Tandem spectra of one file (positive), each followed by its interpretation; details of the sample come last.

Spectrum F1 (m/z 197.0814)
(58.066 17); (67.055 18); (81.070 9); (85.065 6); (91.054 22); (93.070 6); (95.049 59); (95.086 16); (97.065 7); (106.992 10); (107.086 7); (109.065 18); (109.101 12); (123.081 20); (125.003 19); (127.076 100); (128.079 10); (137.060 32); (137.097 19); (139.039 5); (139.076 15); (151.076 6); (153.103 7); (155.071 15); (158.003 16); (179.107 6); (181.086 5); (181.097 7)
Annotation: Assigned ions: 137.060 C8H9O2+, 127.076 C7H11O2+, 95.049 C6H7O+. Ion C10H13O4+, likely [M+H]+ of C10H12O4; structure open. RT 214 s.
Candidates for C10H12O4 [M+H]+, with the chance of each: Cantharidin, CC12C(=O)OC(=O)C1(C)C1CCC2O1, p=17%; something else, p=83%

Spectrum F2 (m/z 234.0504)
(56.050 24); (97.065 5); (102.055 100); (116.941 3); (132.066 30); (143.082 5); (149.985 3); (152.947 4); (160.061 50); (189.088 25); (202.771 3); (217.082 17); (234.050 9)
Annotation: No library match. Formula candidates: C6H14NNaO5P+ (65% of fragment height). Fragments with one fitting formula: 102.055 C4H8NO2+, 56.050 C3H6N+. RT 271 s.

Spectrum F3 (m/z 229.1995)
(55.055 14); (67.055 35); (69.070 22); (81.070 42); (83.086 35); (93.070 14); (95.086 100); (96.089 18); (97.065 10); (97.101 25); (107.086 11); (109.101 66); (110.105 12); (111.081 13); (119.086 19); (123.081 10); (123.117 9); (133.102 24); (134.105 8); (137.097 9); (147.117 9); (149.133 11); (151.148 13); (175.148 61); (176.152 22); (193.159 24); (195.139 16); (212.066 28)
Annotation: Composition C13H26NO2+; not identified further. What was isolated is the M+1 isotope of that ion. RT 316 s.

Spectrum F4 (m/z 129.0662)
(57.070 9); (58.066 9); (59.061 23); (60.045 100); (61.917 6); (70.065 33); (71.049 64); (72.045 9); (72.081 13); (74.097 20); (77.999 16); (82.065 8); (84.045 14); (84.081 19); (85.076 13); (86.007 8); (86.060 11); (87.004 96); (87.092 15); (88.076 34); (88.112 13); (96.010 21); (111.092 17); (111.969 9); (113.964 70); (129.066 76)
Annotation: Main product ions: 71.049 C4H7O+, 60.045 C2H6NO+. Ion formula probably C5H9N2O2+. RT 412 s.

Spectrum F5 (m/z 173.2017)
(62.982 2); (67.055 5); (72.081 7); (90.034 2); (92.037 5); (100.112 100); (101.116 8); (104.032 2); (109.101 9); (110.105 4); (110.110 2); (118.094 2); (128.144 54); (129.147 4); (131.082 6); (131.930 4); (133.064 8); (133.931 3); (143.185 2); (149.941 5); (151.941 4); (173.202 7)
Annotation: Ion C10H25N2+, likely [M+H]+ of C10H24N2; structure open. Class: Organonitrogen compounds. A better scan would help confirm this. RT 425 s.

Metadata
Source: Rattus norvegicus
Instrument: Q Exactive
Sex: male
Title: Nicotine Feeding Response Metabolomics
